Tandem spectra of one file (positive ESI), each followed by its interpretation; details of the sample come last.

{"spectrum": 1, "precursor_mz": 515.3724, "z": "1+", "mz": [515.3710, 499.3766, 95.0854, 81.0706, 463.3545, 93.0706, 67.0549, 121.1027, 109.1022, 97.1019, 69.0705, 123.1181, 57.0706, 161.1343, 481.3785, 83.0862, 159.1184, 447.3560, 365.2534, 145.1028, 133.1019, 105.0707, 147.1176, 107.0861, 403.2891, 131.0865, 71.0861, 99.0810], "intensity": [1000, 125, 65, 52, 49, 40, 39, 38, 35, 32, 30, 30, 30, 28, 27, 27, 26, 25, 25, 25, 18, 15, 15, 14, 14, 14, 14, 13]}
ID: Tentative composition C32H51O5+. Confidence 0.69. Eluted at 333 s.
Assigned peaks: 515.3710 precursor; 147.1176 C11H15+; 133.1019 C10H13+; 131.0865 C10H11+; 123.1181 C9H15+; 109.1022 C8H13+; 107.0861 C8H11+; 105.0707 C8H9+; 99.0810 C6H11O+; 97.1019 C7H13+; 95.0854 C7H11+; 93.0706 C7H9+; 83.0862 C6H11+; 81.0706 C6H9+; 71.0861 C5H11+; 69.0705 C5H9+; 67.0549 C5H7+; 57.0706 C4H9+

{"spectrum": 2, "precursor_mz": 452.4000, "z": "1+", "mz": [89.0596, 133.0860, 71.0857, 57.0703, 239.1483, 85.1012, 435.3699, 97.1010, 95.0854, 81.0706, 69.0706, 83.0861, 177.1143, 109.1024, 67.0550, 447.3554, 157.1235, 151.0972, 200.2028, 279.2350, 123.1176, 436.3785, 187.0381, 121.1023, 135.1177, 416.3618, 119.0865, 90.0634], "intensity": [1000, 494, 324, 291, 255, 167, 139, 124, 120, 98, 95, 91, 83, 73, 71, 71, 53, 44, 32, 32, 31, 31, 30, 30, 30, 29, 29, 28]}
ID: Low-mass fragments fit 157.1235 C9H17O2+, 109.1024 C8H13+, 97.1010 C7H13+, 95.0854 C7H11+, 89.0596 C4H9O2+, 85.1012 C6H13+, 83.0861 C6H11+, 81.0706 C6H9+, 71.0857 C5H11+, 69.0706 C5H9+, 67.0550 C5H7+, 57.0703 C4H9+. Eluted at 339 s.

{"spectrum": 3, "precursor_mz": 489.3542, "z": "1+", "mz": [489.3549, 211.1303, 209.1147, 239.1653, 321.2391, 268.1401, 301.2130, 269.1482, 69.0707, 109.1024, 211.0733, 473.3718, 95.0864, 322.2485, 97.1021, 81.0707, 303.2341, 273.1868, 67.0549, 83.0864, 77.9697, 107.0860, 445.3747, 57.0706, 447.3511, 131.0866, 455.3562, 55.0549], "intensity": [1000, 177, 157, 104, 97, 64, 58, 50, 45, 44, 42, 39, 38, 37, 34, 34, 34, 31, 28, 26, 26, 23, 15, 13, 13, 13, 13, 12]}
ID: Tentative composition C30H49O5+. This scan alone may not settle the call. Eluted at 337 s.

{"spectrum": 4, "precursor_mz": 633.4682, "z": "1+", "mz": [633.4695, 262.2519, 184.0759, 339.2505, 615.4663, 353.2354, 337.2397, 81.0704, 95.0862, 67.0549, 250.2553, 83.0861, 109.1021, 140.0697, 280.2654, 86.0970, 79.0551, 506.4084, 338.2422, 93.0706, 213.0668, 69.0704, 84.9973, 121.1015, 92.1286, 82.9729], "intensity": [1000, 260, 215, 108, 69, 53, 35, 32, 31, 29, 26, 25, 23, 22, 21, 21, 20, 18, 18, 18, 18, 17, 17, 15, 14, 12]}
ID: Low-mass fragments fit 121.1015 C9H13+, 109.1021 C8H13+, 95.0862 C7H11+, 93.0706 C7H9+, 86.0970 C5H12N+, 83.0861 C6H11+, 81.0704 C6H9+, 79.0551 C6H7+, 69.0704 C5H9+, 67.0549 C5H7+. Eluted at 339 s.

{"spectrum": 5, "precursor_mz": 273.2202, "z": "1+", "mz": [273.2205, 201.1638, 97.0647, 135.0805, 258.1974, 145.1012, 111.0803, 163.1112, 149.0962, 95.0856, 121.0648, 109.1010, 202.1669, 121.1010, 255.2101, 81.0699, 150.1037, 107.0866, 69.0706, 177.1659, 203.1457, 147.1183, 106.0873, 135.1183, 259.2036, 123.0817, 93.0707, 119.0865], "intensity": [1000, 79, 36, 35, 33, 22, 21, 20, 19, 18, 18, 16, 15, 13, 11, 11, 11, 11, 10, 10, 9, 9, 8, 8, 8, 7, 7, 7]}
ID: Likely formula C19H28O ([M+H]+, ion C19H29O+). Confidence 0.89. Eluted at 338 s.
Assigned peaks: 273.2205 precursor; 255.2101 C19H27+ (H2O lost); 201.1638 C15H21+ (C4H8O lost); 163.1112 C11H15O+; 149.0962 C10H13O+; 145.1012 C11H13+; 135.0805 C9H11O+; 123.0817 C8H11O+; 121.1010 C9H13+; 121.0648 C8H9O+; 119.0865 C9H11+; 111.0803 C7H11O+; 109.1010 C8H13+; 107.0866 C8H11+; 97.0647 C6H9O+; 95.0856 C7H11+; 93.0707 C7H9+; 81.0699 C6H9+; 69.0706 C5H9+

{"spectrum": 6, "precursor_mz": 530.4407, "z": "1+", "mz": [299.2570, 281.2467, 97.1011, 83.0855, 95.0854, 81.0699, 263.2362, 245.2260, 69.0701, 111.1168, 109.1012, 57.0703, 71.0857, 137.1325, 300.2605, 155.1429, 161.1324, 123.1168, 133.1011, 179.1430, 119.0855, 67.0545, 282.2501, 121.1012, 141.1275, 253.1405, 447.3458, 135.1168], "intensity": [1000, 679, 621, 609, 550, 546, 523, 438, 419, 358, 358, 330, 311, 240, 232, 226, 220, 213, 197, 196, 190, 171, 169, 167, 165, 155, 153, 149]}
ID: Ranked ion formulas (unconfirmed): C30H60NO6+, score 0.76. Assuming C30H60NO6+: peaks explained: 299.2570 C18H35O3+, 281.2467 C18H33O2+, 263.2362 C18H31O+, 245.2260 C18H29+, 179.1430 C12H19O+, 161.1324 C12H17+, 155.1429 C10H19O+, 141.1275 C9H17O+, 137.1325 C10H17+, 135.1168 C10H15+, 133.1011 C10H13+, 123.1168 C9H15+, 121.1012 C9H13+, 119.0855 C9H11+, 111.1168 C8H15+, 109.1012 C8H13+, 97.1011 C7H13+, 95.0854 C7H11+, 83.0855 C6H11+, 81.0699 C6H9+, 71.0857 C5H11+, 69.0701 C5H9+, 67.0545 C5H7+, 57.0703 C4H9+. Eluted at 336 s.

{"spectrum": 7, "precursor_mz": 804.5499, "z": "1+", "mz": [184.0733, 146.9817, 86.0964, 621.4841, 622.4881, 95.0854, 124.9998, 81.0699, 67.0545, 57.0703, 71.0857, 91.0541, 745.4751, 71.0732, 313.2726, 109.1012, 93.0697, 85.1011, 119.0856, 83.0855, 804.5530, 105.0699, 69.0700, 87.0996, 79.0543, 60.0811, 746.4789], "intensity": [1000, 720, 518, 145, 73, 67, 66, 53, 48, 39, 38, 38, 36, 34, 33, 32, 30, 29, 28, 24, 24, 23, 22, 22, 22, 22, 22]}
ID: Tentative composition C44H80NNaO8P+. Confidence 0.88. Eluted at 335 s.
Assigned peaks: 804.5530 precursor; 146.9817 C2H5NaO4P+; 95.0854 C7H11+; 86.0964 C5H12N+; 81.0699 C6H9+; 67.0545 C5H7+

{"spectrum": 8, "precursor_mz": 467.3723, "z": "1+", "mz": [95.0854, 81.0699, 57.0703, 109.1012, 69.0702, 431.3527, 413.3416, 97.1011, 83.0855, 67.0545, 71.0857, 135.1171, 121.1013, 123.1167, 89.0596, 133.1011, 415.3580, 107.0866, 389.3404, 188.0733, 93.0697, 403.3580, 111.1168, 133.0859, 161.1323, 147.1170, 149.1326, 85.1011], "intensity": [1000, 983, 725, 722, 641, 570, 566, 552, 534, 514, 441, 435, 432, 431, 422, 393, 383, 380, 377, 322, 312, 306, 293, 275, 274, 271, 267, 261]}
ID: Tentative composition C28H51O5+. This scan alone may not settle the call. Confidence 0.76. Eluted at 337 s.
Assigned peaks: 431.3527 C28H47O3+ (2 H2O lost); 413.3416 C28H45O2+ (3 H2O lost); 403.3580 C27H47O2+ (CH2O2 + H2O lost); 389.3404 C26H45O2+ (C2H6O3 lost); 161.1323 C12H17+; 149.1326 C11H17+; 147.1170 C11H15+; 135.1171 C10H15+; 133.1011 C10H13+; 123.1167 C9H15+; 121.1013 C9H13+; 111.1168 C8H15+; 109.1012 C8H13+; 107.0866 C8H11+; 97.1011 C7H13+; 95.0854 C7H11+; 93.0697 C7H9+; 85.1011 C6H13+; 83.0855 C6H11+; 81.0699 C6H9+; 71.0857 C5H11+; 69.0702 C5H9+; 67.0545 C5H7+; 57.0703 C4H9+

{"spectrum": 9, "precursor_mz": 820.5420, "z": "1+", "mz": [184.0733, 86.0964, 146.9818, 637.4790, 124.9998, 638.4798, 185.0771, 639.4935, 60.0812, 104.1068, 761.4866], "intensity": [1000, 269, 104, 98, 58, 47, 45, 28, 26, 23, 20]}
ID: Tentative composition C44H80NNaO9P+. Another ion of the same compound would help confirm this. Confidence 0.60. Eluted at 331 s.
Assigned peaks: 146.9818 C2H5NaO4P+; 86.0964 C5H12N+

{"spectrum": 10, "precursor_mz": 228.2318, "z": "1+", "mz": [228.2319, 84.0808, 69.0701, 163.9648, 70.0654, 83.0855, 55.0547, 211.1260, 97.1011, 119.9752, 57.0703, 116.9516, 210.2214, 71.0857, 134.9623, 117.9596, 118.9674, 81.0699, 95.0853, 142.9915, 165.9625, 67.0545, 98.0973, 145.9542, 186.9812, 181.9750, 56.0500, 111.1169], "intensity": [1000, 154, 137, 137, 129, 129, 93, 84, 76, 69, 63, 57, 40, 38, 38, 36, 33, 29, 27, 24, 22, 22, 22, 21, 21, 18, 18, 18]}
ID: Likely formula C14H29NO ([M+H]+, ion C14H30NO+). Confidence 0.89. Eluted at 336 s.
Assigned peaks: 228.2319 precursor; 210.2214 C14H28N+ (H2O lost); 111.1169 C8H15+; 98.0973 C6H12N+; 97.1011 C7H13+; 95.0853 C7H11+; 84.0808 C5H10N+; 83.0855 C6H11+; 81.0699 C6H9+; 71.0857 C5H11+; 70.0654 C4H8N+; 69.0701 C5H9+; 67.0545 C5H7+; 57.0703 C4H9+; 56.0500 C3H6N+; 55.0547 C4H7+

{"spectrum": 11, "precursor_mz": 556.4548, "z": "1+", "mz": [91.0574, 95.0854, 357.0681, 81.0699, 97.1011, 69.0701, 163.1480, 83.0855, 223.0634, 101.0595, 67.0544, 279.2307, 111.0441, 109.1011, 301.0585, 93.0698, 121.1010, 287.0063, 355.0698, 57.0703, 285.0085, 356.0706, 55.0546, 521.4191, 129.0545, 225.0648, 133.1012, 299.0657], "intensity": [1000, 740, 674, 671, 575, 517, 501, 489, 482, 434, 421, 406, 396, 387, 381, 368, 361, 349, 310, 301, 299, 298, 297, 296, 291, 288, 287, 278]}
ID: Tentative composition C32H62NO6+. This scan alone may not settle the call. Confidence 0.70. Eluted at 338 s.
Assigned peaks: 521.4191 C32H57O5+ (H2O + NH3 lost); 279.2307 C18H31O2+; 163.1480 C12H19+; 133.1012 C10H13+; 129.0545 C6H9O3+; 121.1010 C9H13+; 111.0441 C6H7O2+; 109.1011 C8H13+; 101.0595 C5H9O2+; 97.1011 C7H13+; 95.0854 C7H11+; 93.0698 C7H9+; 83.0855 C6H11+; 81.0699 C6H9+; 69.0701 C5H9+; 67.0544 C5H7+; 57.0703 C4H9+; 55.0546 C4H7+

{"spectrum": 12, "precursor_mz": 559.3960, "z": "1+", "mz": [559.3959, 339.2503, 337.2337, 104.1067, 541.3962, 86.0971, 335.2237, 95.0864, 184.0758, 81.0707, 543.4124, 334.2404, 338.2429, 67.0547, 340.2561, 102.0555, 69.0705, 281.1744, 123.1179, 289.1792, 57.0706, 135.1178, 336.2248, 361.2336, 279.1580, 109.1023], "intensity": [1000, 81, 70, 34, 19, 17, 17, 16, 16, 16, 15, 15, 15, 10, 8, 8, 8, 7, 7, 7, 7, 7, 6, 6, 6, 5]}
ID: Low-mass fragments fit 135.1178 C10H15+, 123.1179 C9H15+, 109.1023 C8H13+, 104.1067 C5H14NO+, 102.0555 C4H8NO2+, 95.0864 C7H11+, 86.0971 C5H12N+, 81.0707 C6H9+, 69.0705 C5H9+, 67.0547 C5H7+, 57.0706 C4H9+. Eluted at 334 s.

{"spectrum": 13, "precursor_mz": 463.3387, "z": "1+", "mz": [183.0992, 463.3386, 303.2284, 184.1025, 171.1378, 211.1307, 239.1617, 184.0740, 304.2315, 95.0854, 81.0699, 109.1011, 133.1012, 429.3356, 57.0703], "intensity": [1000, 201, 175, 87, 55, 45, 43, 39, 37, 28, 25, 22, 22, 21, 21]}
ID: Tentative composition C28H47O5+. This scan alone may not settle the call. Some main peaks are unassigned, so the spectrum may be mixed. Eluted at 335 s.

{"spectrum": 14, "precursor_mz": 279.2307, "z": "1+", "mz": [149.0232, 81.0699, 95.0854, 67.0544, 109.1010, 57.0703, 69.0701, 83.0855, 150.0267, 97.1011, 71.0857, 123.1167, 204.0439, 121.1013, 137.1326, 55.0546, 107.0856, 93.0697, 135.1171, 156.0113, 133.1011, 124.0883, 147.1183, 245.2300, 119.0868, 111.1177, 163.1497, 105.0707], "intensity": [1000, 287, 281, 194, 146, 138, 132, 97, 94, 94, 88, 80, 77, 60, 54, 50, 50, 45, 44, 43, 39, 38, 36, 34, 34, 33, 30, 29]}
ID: Composition C18H31O2+; not identified further. Class: Fatty Acyls. Confidence 1.00. Eluted at 340 s.
Assigned peaks: 137.1326 C10H17+; 135.1171 C10H15+; 123.1167 C9H15+; 121.1013 C9H13+; 109.1010 C8H13+; 107.0856 C8H11+; 97.1011 C7H13+; 95.0854 C7H11+; 93.0697 C7H9+; 83.0855 C6H11+; 81.0699 C6H9+; 71.0857 C5H11+; 69.0701 C5H9+; 67.0544 C5H7+; 57.0703 C4H9+; 55.0546 C4H7+

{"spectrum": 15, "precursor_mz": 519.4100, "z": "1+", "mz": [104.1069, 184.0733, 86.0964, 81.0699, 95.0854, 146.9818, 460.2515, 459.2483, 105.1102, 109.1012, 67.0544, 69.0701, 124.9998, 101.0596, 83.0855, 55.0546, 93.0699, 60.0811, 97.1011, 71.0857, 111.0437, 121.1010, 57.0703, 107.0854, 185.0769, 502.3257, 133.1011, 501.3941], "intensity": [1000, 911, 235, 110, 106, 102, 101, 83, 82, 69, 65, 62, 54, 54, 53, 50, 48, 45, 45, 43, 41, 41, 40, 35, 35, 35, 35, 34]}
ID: Low-mass fragments fit 109.1012 C8H13+, 104.1069 C5H14NO+, 95.0854 C7H11+, 86.0964 C5H12N+, 83.0855 C6H11+, 81.0699 C6H9+, 69.0701 C5H9+, 67.0544 C5H7+, 55.0546 C4H7+. Eluted at 335 s.

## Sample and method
Species: Homo sapiens
Instrument: Q Exactive
Preparation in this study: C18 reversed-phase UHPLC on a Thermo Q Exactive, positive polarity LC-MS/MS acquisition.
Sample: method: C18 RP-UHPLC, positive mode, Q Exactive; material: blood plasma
Data set: ONR HumanStudy
MassIVE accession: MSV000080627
